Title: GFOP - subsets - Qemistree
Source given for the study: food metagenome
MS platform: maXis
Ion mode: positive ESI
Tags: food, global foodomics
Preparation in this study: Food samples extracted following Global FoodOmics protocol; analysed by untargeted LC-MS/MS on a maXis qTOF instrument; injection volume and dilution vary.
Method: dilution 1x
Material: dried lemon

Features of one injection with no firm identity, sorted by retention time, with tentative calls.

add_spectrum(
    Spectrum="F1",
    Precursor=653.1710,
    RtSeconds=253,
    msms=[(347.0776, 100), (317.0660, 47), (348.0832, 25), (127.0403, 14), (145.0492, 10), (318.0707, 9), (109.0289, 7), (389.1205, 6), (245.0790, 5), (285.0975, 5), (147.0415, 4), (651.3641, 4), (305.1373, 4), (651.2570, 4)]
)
Ion C29H33O17+, likely [M+H]+ of C29H32O17; structure open. Estimated probability 0.79.
Fragment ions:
  347.0776 C17H15O8+
  317.0660 C16H13O7+
  285.0975 C13H17O7+
  145.0492 C6H9O4+
  127.0403 C6H7O3+
  109.0289 C6H5O2+

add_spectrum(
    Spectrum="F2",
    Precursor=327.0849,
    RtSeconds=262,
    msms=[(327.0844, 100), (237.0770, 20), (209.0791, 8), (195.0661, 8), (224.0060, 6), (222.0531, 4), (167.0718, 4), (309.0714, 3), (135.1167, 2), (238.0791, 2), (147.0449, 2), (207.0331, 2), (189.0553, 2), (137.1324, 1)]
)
[M+Na]+ of C16H16O6; a weak lead is Oxypeucedanin, CC(C)(O)C(O)COc1c2ccoc2cc2oc(=O)ccc12 or something close to it. Estimated probability 0.55.
Structure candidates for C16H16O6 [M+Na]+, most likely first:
  26% Heraclenol, CC(C)(O)C(O)COc1c2occc2cc2ccc(=O)oc12
  17% Oxypeucedanin, CC(C)(O)C(O)COc1c2ccoc2cc2oc(=O)ccc12
  57% something else
Fragment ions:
  327.0844 C16H16NaO6+ precursor
  237.0770 C12H13O5+
  222.0531 C11H10O5+•
  195.0661 C10H11O4+
  189.0553 C11H9O3+
  147.0449 C9H7O2+

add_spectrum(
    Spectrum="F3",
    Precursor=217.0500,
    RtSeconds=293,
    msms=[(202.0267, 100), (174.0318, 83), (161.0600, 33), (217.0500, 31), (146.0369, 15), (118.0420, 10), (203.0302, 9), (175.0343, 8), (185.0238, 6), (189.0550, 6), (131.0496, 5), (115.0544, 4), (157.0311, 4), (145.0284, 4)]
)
Likely Bergapten, COc1c2ccoc2cc2oc(=O)ccc12 or a close isomer (C12H8O4, [M+H]+). Estimated probability 0.73.
Structure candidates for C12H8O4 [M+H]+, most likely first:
  45% Bergapten, COc1c2ccoc2cc2oc(=O)ccc12
  6% methoxsalen, COc1c2occc2cc2ccc(=O)oc12
  6% 4-methoxyfuro[2,3-f]chromen-7-one, COc1cc2oc(=O)ccc2c2occc12
  43% something else
Fragment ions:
  217.0500 C12H9O4+ precursor
  202.0267 C11H6O4+•
  189.0550 C11H9O3+
  174.0318 C10H6O3+•
  161.0600 C10H9O2+
  146.0369 C9H6O2+•
  131.0496 C9H7O+
  118.0420 C8H6O+•
  115.0544 C9H7+

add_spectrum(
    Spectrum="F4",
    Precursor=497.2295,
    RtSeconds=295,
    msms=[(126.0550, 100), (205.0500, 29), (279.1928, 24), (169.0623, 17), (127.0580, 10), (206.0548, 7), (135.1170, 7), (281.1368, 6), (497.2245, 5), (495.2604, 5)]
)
Fragments with one fitting formula: 135.1170 C10H15+. Formula candidates: C22H38N2NaO7S+, score 0.10. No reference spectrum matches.

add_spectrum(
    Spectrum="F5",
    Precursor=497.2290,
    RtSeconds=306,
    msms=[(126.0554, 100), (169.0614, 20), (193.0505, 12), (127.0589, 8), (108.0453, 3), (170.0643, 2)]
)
Fragments with one fitting formula: 169.0614 C7H9N2O3+, 126.0554 C6H8NO2+. No confident formula. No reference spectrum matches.

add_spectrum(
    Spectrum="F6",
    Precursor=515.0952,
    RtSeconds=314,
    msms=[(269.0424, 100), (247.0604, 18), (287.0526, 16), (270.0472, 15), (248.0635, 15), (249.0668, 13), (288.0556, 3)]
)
[2M+Na]+ of C13H10O5; best candidate, uncertain: Isopimpinellin, COc1c2ccoc2c(OC)c2oc(=O)ccc12. Likely class: Coumarins and derivatives. Another ion of the same compound would help confirm this. Estimated probability 0.51.
Fragment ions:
  287.0526 C13H12NaO6+
  269.0424 C13H10NaO5+
  247.0604 C13H11O5+

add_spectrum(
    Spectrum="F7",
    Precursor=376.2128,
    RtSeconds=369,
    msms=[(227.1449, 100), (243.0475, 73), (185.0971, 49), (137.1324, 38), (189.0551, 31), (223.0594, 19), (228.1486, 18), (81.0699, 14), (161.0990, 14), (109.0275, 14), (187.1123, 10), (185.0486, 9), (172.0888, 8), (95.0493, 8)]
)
Tentative composition C21H30NO5+. Another ion of the same compound would help confirm this. Estimated probability 0.62.
Fragment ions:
  227.1449 C16H19O+
  189.0551 C11H9O3+
  187.1123 C13H15O+
  185.0971 C13H13O+
  137.1324 C10H17+
  95.0493 C6H7O+
  81.0699 C6H9+

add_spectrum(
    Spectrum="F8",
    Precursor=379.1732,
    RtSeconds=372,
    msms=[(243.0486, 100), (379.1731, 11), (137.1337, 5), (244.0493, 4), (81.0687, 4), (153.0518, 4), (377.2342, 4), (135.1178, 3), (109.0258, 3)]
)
Tentative composition C18H28NaO7+. Estimated probability 0.52.
Fragment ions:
  379.1731 C18H28NaO7+ precursor
  243.0486 C8H12NaO7+
  137.1337 C10H17+
